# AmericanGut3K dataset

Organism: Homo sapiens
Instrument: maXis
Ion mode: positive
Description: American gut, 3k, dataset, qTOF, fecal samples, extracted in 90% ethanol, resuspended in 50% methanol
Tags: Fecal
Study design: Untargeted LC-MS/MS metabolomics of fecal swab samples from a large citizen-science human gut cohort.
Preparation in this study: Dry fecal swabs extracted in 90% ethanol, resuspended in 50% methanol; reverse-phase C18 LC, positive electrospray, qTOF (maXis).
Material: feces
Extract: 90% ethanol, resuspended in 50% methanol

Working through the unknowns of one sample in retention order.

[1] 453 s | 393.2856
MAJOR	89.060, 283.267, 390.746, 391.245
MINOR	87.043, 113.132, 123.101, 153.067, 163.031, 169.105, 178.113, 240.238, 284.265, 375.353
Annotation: Low-mass fragments fit 113.132 C8H17+, 89.060 C4H9O2+, 87.043 C4H7O2+. Possible markers: 89.060 (polyethylene glycol unit).

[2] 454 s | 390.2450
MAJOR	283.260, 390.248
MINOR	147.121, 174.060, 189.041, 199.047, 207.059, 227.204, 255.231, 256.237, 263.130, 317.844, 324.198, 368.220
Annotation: Best ion formula, uncertain: C23H36NO2S+. A better scan would help confirm this.

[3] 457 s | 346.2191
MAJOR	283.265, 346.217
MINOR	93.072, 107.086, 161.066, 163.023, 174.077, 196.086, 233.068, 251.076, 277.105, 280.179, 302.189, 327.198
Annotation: Low-mass fragments fit 107.086 C8H11+.
